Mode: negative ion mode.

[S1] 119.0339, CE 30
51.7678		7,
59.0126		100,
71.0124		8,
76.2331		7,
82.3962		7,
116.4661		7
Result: The ion is C4H7O4-. It comes off at 422 s.
Fragment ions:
59.0126 C2H3O2-
71.0124 C3H3O2-

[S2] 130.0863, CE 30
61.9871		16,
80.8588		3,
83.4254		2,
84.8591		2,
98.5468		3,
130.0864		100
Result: The ion is C6H12NO2-. A better scan would help confirm this. It comes off at 424 s.

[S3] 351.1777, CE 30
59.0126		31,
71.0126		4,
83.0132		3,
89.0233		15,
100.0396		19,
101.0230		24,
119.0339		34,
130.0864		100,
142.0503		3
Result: Ion formula probably C14H27N2O8-. It comes off at 424 s.
Fragment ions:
59.0126 C2H3O2-
71.0126 C3H3O2-
89.0233 C3H5O3-
100.0396 C4H6NO2-
101.0230 C4H5O3-
119.0339 C4H7O4-
130.0864 C6H12NO2-

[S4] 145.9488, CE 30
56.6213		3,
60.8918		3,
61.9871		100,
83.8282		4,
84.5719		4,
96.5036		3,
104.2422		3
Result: Reads as inorganic or metal-containing ion. A better scan would help confirm this. It comes off at 424 s.

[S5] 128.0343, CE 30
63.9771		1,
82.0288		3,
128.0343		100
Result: Ion formula probably C5H6NO3-. A better scan would help confirm this. It comes off at 425 s.
Fragment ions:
82.0288 C4H4NO-
128.0343 C5H6NO3- (precursor)

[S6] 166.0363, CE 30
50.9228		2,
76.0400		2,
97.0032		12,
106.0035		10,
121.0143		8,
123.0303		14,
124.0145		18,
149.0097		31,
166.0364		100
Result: Ion C5H4N5O2-, likely [M-H]- of C5H5N5O2; structure open. It comes off at 425 s.
Fragment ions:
97.0032 C3HN2O2-
106.0035 C4N3O-
121.0143 C4HN4O-
123.0303 C4H3N4O-
124.0145 C4H2N3O2-
166.0364 C5H4N5O2- (precursor)
Possible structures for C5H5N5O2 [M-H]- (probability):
8-Hydroxy-guanine, Nc1nc(=O)c2[nH]c(=O)[nH]c2[nH]1 (29%)
2,8-Dihydroxyadenine, Nc1nc(O)nc2nc(O)[nH]c12 (12%)
7-Hydroxyguanine, Nc1nc(=O)c2c(ncn2O)[nH]1 (7%)
something else (52%)

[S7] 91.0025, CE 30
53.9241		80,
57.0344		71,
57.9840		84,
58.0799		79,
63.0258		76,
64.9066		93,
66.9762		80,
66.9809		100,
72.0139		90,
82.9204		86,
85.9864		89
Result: Reads as inorganic or metal-containing ion. It comes off at 426 s.

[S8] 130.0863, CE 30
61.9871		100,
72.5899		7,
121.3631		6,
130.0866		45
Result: The ion is C6H12NO2-. A better scan would help confirm this. Some main peaks are unassigned, so the spectrum may be mixed. The spectrum may be mixed. It comes off at 427 s.

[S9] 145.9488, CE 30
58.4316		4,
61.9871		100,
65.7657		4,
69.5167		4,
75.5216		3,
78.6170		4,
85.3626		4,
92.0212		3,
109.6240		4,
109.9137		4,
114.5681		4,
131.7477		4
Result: Reads as inorganic or metal-containing ion. A better scan would help confirm this. It comes off at 428 s.

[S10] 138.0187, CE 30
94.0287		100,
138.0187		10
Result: Ion formula probably C6H4NO3-. A better scan would help confirm this. It comes off at 429 s.
Fragment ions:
94.0287 C5H4NO-
138.0187 C6H4NO3- (precursor)
Possible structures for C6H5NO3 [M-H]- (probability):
6-hydroxynicotinate, O=C(O)c1ccc(=O)[nH]c1 (20%)
something else (80%)

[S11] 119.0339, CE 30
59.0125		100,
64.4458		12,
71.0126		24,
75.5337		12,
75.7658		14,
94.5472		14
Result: The ion is C4H7O4-. It comes off at 430 s.
Fragment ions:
59.0125 C2H3O2-
71.0126 C3H3O2-

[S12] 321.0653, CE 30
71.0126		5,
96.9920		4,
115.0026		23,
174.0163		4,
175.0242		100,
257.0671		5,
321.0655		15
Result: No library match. Ranked ion formulas (unconfirmed): C12H17O8S- 0.66; C13H13N4O4S- 0.20. If right, neutral C12H18O8S, [M-H]-. Assuming C12H17O8S-: main product ions: 175.0242 C6H7O6-, 115.0026 C4H3O4-, 71.0126 C3H3O2-. It comes off at 431 s.

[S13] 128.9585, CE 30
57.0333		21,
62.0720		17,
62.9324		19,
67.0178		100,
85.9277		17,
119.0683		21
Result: Ion formula probably C3HN2S2-. Some main peaks are unassigned, so the spectrum may be mixed. It comes off at 431 s.

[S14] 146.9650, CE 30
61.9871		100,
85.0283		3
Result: Reads as inorganic or metal-containing ion. A better scan would help confirm this. It comes off at 432 s.

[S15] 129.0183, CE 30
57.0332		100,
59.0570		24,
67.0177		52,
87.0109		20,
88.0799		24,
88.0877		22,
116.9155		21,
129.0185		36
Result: The ion is C5H5O4-. A better scan would help confirm this. The spectrum may be mixed. It comes off at 432 s.
Fragment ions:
57.0332 C3H5O-
67.0177 C4H3O-
129.0185 C5H5O4- (precursor)

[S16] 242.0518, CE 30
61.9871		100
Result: Ion formula probably C6H12NO9-. A better scan would help confirm this. It comes off at 433 s.

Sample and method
Organism or sample type: Arabidopsis thaliana
Acquired on: Thermo Q Exactive HF hybrid Orbitrap
Preparation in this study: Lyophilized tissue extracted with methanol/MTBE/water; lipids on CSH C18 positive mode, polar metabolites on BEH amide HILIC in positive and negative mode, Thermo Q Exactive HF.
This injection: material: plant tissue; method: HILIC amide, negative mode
Data set: Arabidopsis Nit1 knockout metabolomics
Accession: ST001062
